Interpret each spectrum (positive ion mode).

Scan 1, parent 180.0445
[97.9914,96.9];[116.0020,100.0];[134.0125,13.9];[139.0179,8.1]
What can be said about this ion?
Reads as calcium adduct ion (CaC6H10N3O+). tR 4.3 min.

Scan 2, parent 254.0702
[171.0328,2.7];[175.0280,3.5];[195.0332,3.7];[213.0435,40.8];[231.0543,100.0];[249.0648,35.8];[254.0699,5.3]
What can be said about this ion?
Likely metal adduct ion. tR 4.4 min.

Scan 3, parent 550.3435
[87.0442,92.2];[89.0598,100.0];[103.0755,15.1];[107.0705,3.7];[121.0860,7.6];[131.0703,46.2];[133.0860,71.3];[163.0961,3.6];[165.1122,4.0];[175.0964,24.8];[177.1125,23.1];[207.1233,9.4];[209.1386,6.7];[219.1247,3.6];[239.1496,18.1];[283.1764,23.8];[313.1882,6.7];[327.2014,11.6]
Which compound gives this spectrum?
Ion C23H52NO13+, likely [M+NH4]+ of C23H48O13; structure open. tR 4.4 min.
Fragment ions: m/z 87.0442 C4H7O2+; m/z 89.0598 C4H9O2+; m/z 103.0755 C5H11O2+; m/z 121.0860 C5H13O3+; m/z 131.0703 C6H11O3+; m/z 133.0860 C6H13O3+; m/z 175.0964 C8H15O4+; m/z 177.1125 C8H17O4+; m/z 207.1233 C9H19O5+; m/z 209.1386 C9H21O5+; m/z 239.1496 C10H23O6+; m/z 327.2014 C14H31O8+

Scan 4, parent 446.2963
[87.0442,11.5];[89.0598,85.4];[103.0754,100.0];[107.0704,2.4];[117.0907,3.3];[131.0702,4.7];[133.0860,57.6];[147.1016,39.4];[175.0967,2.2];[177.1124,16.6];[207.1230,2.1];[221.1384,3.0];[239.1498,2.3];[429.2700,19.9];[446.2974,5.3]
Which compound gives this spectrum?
Likely nonaethylene glycol monomethyl ether, COCCOCCOCCOCCOCCOCCOCCOCCOCCO (C19H40O10, [M+NH4]+). Likely class: Organooxygen compounds. tR 4.5 min.
Structure candidates for C19H40O10 [M+NH4]+, most likely first: nonaethylene glycol monomethyl ether, COCCOCCOCCOCCOCCOCCOCCOCCOCCO, p=0.73; other, p=0.27
Fragment ions: m/z 87.0442 C4H7O2+; m/z 89.0598 C4H9O2+; m/z 103.0754 C5H11O2+ from *CCOCCOC; m/z 131.0702 C6H11O3+; m/z 133.0860 C6H13O3+; m/z 147.1016 C7H15O3+ from *CCOCCOCCOC; m/z 177.1124 C8H17O4+; m/z 429.2700 C19H41O10+; m/z 446.2974 C19H44NO10+ (precursor)

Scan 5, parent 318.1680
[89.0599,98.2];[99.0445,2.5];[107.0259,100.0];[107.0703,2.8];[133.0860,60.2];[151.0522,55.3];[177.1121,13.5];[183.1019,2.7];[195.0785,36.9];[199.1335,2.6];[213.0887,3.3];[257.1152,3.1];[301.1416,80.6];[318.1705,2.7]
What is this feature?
Tentatively OCCOCCOCCOCCOCCOCCCl (C12H25ClO6, [M+NH4]+). tR 4.5 min.
Structure candidates for C12H25ClO6 [M+NH4]+, most likely first: OCCOCCOCCOCCOCCOCCCl, p=0.54; other, p=0.46
Fragment ions: m/z 89.0599 C4H9O2+; m/z 107.0259 C4H8ClO+; m/z 133.0860 C6H13O3+; m/z 151.0522 C6H12ClO2+; m/z 301.1416 C12H26ClO6+; m/z 318.1705 C12H29ClNO6+ (precursor)

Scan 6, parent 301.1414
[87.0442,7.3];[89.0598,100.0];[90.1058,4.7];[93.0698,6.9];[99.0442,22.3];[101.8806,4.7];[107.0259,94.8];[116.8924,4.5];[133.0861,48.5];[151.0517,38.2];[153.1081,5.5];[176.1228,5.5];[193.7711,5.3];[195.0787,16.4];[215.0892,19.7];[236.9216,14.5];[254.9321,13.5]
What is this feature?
Ion C12H26ClO6+, likely [M+H]+ of C12H25ClO6; structure open. Likely class: Organooxygen compounds. tR 4.5 min.
Structure candidates for C12H25ClO6 [M+H]+, most likely first: OCCOCCOCCOCCOCCOCCCl, p=0.48; other, p=0.52
Fragment ions: m/z 87.0442 C4H7O2+; m/z 89.0598 C4H9O2+; m/z 93.0698 C7H9+; m/z 99.0442 C5H7O2+; m/z 107.0259 C4H8ClO+; m/z 133.0861 C6H13O3+; m/z 151.0517 C6H12ClO2+; m/z 195.0787 C8H16ClO3+

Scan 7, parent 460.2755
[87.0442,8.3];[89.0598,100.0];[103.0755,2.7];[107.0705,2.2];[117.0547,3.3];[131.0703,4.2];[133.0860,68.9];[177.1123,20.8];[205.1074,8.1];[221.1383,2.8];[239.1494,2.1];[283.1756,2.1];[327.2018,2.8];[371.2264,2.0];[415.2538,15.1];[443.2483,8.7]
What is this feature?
Ion C19H42NO11+, likely [M+NH4]+ of C19H38O11; structure open. tR 4.5 min.
Structure candidates for C19H38O11 [M+NH4]+, most likely first: O=C(O)CCOCCOCCOCCOCCOCCOCCOCCOCCO, p=0.48; COC(=O)COCCOCCOCCOCCOCCOCCOCCOCCO, p=0.13; other, p=0.39
Fragment ions: m/z 87.0442 C4H7O2+; m/z 89.0598 C4H9O2+; m/z 131.0703 C6H11O3+; m/z 133.0860 C6H13O3+; m/z 177.1123 C8H17O4+; m/z 205.1074 C9H17O5+; m/z 415.2538 C18H39O10+; m/z 443.2483 C19H39O11+

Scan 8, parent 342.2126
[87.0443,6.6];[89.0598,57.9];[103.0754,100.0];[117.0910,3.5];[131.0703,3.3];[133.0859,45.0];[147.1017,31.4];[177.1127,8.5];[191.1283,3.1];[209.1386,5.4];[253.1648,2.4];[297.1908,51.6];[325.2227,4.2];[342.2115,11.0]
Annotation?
Tentatively COCCOCCOCCOCCOCCOCCOC=O or a related isomer (C14H28O8, [M+NH4]+). tR 4.5 min.
Structure candidates for C14H28O8 [M+NH4]+, most likely first: COCCOCCOCCOCCOCCOCCOC=O, p=0.33; other, p=0.67
Fragment ions: m/z 87.0443 C4H7O2+; m/z 89.0598 C4H9O2+; m/z 103.0754 C5H11O2+; m/z 133.0859 C6H13O3+; m/z 147.1017 C7H15O3+; m/z 177.1127 C8H17O4+; m/z 209.1386 C9H21O5+; m/z 297.1908 C13H29O7+; m/z 342.2115 C14H32NO8+ (precursor)

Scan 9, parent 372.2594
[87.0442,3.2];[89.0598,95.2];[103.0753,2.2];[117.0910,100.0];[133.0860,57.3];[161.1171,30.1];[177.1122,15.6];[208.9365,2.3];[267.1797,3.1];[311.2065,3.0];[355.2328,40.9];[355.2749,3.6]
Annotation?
Likely CCOCCOCCOCCOCCOCCOCCOCCO (C16H34O8, [M+NH4]+). Likely class: Organooxygen compounds. tR 4.5 min.
Structure candidates for C16H34O8 [M+NH4]+, most likely first: CCOCCOCCOCCOCCOCCOCCOCCO, p=0.71; other, p=0.29
Fragment ions: m/z 89.0598 C4H9O2+; m/z 117.0910 C6H13O2+ from *CCOCCOCC; m/z 133.0860 C6H13O3+; m/z 161.1171 C8H17O3+ from *CCOCCOCCOCC; m/z 177.1122 C8H17O4+; m/z 355.2328 C16H35O8+

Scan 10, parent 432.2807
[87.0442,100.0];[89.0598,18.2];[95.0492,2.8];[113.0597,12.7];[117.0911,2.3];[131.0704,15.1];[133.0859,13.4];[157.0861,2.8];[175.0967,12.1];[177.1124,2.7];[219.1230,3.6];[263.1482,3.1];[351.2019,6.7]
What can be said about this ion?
Likely Nonaethylene glycol, OCCOCCOCCOCCOCCOCCOCCOCCOCCO (C18H38O10, [M+NH4]+). Likely class: Organooxygen compounds. tR 4.5 min.
Structure candidates for C18H38O10 [M+NH4]+, most likely first: Nonaethylene glycol, OCCOCCOCCOCCOCCOCCOCCOCCOCCO, p=0.79; other, p=0.21
Fragment ions: m/z 87.0442 C4H7O2+; m/z 89.0598 C4H9O2+ from *CCOCCO; m/z 113.0597 C6H9O2+; m/z 131.0704 C6H11O3+; m/z 133.0859 C6H13O3+ from *CCOCCOCCO; m/z 175.0967 C8H15O4+; m/z 351.2019 C16H31O8+

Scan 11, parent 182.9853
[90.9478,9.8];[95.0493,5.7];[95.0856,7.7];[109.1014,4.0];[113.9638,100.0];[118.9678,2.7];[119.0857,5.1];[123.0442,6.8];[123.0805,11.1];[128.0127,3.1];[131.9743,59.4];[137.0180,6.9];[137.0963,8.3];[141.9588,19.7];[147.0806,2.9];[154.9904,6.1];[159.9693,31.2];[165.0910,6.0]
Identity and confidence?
Likely inorganic or metal-containing ion. This scan alone may not settle the call. tR 4.5 min.

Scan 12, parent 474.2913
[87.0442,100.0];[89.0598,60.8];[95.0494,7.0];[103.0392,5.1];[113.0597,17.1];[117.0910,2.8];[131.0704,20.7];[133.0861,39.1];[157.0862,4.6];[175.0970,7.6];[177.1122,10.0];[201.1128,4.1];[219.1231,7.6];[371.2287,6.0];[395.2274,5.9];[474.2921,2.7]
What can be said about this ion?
Ion C20H44NO11+, likely [M+NH4]+ of C20H40O11; structure open. tR 4.6 min.
Structure candidates for C20H40O11 [M+NH4]+, most likely first: O=C(O)CCCOCCOCCOCCOCCOCCOCCOCCOCCO (in silico), p=0.07; COC(=O)CCOCCOCCOCCOCCOCCOCCOCCOCCO, p=0.06; other, p=0.87
Fragment ions: m/z 87.0442 C4H7O2+; m/z 89.0598 C4H9O2+; m/z 95.0494 C6H7O+; m/z 103.0392 C4H7O3+; m/z 113.0597 C6H9O2+; m/z 131.0704 C6H11O3+; m/z 133.0861 C6H13O3+; m/z 157.0862 C8H13O3+; m/z 175.0970 C8H15O4+; m/z 177.1122 C8H17O4+; m/z 201.1128 C10H17O4+; m/z 219.1231 C10H19O5+; m/z 371.2287 C16H35O9+; m/z 395.2274 C18H35O9+; m/z 474.2921 C20H44NO11+ (precursor)

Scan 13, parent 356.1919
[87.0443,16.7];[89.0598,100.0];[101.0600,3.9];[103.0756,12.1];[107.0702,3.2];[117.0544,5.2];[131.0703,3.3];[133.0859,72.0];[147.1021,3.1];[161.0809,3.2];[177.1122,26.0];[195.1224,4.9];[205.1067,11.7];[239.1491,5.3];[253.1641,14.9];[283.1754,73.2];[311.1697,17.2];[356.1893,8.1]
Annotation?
Tentative composition C14H30NO9+. This scan alone may not settle the call. tR 4.6 min.
Structure candidates for C14H26O9 [M+NH4]+, most likely first: O=C(O)CCOCCOCCOCCOCCOCCC(=O)O, p=0.10; other, p=0.90
Fragment ions: m/z 87.0443 C4H7O2+; m/z 89.0598 C4H9O2+; m/z 103.0756 C5H11O2+; m/z 117.0544 C5H9O3+; m/z 133.0859 C6H13O3+; m/z 177.1122 C8H17O4+; m/z 195.1224 C8H19O5+; m/z 205.1067 C9H17O5+; m/z 239.1491 C10H23O6+; m/z 253.1641 C11H25O6+; m/z 283.1754 C12H27O7+; m/z 311.1697 C13H27O8+; m/z 356.1893 C14H30NO9+ (precursor)

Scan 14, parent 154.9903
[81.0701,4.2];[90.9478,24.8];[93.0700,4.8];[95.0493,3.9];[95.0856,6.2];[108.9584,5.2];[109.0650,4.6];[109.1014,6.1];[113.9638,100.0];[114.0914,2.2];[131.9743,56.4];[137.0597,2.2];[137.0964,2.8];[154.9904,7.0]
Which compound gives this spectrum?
Reads as iron adduct ion (FeC4H7N2O+). tR 4.6 min.

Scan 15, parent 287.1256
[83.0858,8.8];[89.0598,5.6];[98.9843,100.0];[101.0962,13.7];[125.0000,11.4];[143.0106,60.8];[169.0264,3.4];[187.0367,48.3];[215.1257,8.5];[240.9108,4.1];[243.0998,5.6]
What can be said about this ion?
Ion C10H24O7P+, likely [M+H]+ of C10H23O7P; structure open. Likely class: Organic phosphoric acids and derivatives. tR 4.6 min.
Structure candidates for C10H23O7P [M+H]+, most likely first: O=P(OCCO)(OCCO)OCCCCCCO (in silico), p=0.06; CCCCOCCOP(=O)(OCCO)OCCO (in silico), p=0.05; other, p=0.89
Fragment ions: m/z 83.0858 C6H11+; m/z 89.0598 C4H9O2+; m/z 98.9843 H4O4P+; m/z 101.0962 C6H13O+; m/z 125.0000 C2H6O4P+; m/z 143.0106 C2H8O5P+; m/z 187.0367 C4H12O6P+; m/z 243.0998 C8H20O6P+

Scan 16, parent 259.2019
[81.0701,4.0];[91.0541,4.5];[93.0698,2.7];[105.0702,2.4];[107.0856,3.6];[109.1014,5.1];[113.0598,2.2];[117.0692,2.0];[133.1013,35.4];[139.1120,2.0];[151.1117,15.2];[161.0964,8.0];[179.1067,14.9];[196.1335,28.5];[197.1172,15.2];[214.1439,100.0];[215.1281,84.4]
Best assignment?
Tentative composition C13H27N2O3+. This ion alone may not settle the call. tR 4.7 min.
Fragment ions: m/z 91.0541 C7H7+; m/z 109.1014 C8H13+; m/z 133.1013 C10H13+; m/z 151.1117 C10H15O+; m/z 196.1335 C11H18NO2+; m/z 214.1439 C11H20NO3+

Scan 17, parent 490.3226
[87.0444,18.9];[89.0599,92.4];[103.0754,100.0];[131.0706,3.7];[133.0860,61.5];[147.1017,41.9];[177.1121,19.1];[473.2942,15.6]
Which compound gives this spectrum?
Likely COCCOCCOCCOCCOCCOCCOCCOCCOCCOCCO (C21H44O11, [M+NH4]+). Likely class: Organooxygen compounds. tR 4.7 min.
Structure candidates for C21H44O11 [M+NH4]+, most likely first: COCCOCCOCCOCCOCCOCCOCCOCCOCCOCCO, p=0.75; other, p=0.25
Fragment ions: m/z 87.0444 C4H7O2+; m/z 89.0599 C4H9O2+; m/z 103.0754 C5H11O2+ from *CCOCCOC; m/z 133.0860 C6H13O3+; m/z 147.1017 C7H15O3+ from *CCOCCOCCOC; m/z 177.1121 C8H17O4+

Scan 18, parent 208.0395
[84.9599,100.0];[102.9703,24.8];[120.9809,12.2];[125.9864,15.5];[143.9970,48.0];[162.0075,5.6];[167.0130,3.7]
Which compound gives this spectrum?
Reads as calcium adduct ion (CaC7H10N3O2+). tR 4.7 min.

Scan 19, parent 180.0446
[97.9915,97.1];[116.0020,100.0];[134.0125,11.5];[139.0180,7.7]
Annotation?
Reads as calcium adduct ion (CaC6H10N3O+). tR 4.7 min.

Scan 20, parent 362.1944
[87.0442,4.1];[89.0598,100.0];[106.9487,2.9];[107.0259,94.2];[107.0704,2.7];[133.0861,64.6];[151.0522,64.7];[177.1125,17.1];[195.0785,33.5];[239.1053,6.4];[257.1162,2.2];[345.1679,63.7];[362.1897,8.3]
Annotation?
Tentatively OCCOCCOCCOCCOCCOCCOCCCl (C14H29ClO7, [M+NH4]+). Likely class: Organooxygen compounds. tR 4.8 min.
Structure candidates for C14H29ClO7 [M+NH4]+, most likely first: OCCOCCOCCOCCOCCOCCOCCCl, p=0.63; other, p=0.37
Fragment ions: m/z 87.0442 C4H7O2+; m/z 89.0598 C4H9O2+; m/z 107.0259 C4H8ClO+; m/z 133.0861 C6H13O3+; m/z 151.0522 C6H12ClO2+; m/z 177.1125 C8H17O4+; m/z 195.0785 C8H16ClO3+; m/z 345.1679 C14H30ClO7+

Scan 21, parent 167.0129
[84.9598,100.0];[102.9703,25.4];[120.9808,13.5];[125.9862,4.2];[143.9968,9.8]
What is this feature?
Likely inorganic or metal-containing ion. tR 4.8 min.

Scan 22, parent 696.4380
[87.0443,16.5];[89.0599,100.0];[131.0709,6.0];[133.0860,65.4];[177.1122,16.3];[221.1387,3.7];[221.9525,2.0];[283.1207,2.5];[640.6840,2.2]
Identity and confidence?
Likely HO-PEG15-OH, OCCOCCOCCOCCOCCOCCOCCOCCOCCOCCOCCOCCOCCOCCOCCO (C30H62O16, [M+NH4]+). Likely class: Organooxygen compounds. tR 4.9 min.
Structure candidates for C30H62O16 [M+NH4]+, most likely first: HO-PEG15-OH, OCCOCCOCCOCCOCCOCCOCCOCCOCCOCCOCCOCCOCCOCCOCCO, p=0.89; other, p=0.11
Fragment ions: m/z 87.0443 C4H7O2+; m/z 89.0599 C4H9O2+ from *CCOCCO; m/z 131.0709 C6H11O3+; m/z 133.0860 C6H13O3+ from *CCOCCOCCO; m/z 177.1122 C8H17O4+ from *CCOCCOCCOCCO

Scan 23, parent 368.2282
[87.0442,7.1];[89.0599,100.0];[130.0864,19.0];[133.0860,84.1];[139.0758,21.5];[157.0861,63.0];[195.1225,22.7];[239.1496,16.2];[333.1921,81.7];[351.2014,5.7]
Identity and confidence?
Tentative composition C16H34NO8+. tR 4.9 min.
Fragment ions: m/z 87.0442 C4H7O2+; m/z 89.0599 C4H9O2+; m/z 130.0864 C6H12NO2+; m/z 133.0860 C6H13O3+; m/z 139.0758 C8H11O2+; m/z 157.0861 C8H13O3+; m/z 195.1225 C8H19O5+; m/z 239.1496 C10H23O6+; m/z 351.2014 C16H31O8+

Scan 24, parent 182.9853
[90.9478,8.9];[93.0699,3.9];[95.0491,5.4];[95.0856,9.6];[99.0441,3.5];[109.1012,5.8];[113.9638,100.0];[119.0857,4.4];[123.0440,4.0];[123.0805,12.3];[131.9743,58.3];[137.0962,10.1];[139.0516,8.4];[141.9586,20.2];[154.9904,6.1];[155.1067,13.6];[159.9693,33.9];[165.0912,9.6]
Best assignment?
Likely inorganic or metal-containing ion. This scan alone may not settle the call. tR 4.9 min.

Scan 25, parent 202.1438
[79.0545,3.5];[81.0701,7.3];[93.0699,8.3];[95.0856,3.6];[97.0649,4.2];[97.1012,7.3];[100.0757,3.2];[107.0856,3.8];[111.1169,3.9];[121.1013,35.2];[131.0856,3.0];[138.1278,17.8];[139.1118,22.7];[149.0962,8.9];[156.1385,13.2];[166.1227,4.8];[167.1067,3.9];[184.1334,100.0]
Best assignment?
Tentatively 10-amino-10-oxodecanoic acid, NC(=O)CCCCCCCCC(=O)O (C10H19NO3, [M+H]+). Likely class: Fatty Acyls. tR 5.0 min.
Structure candidates for C10H19NO3 [M+H]+, most likely first: 10-amino-10-oxodecanoic acid, NC(=O)CCCCCCCCC(=O)O, p=0.62; 8-amino-3,6-dimethyl-8-oxooctanoic acid, CC(CCC(C)CC(=O)O)CC(N)=O, p=0.08; other, p=0.30
Fragment ions: m/z 81.0701 C6H9+; m/z 93.0699 C7H9+; m/z 97.0649 C6H9O+; m/z 97.1012 C7H13+; m/z 121.1013 C9H13+; m/z 138.1278 C9H16N+; m/z 139.1118 C9H15O+; m/z 149.0962 C10H13O+; m/z 156.1385 C9H18NO+; m/z 166.1227 C10H16NO+; m/z 184.1334 C10H18NO2+

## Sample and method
Source given for the study: environmental samples
Instrument: Q Exactive
Material: aerosol filter extract
Project: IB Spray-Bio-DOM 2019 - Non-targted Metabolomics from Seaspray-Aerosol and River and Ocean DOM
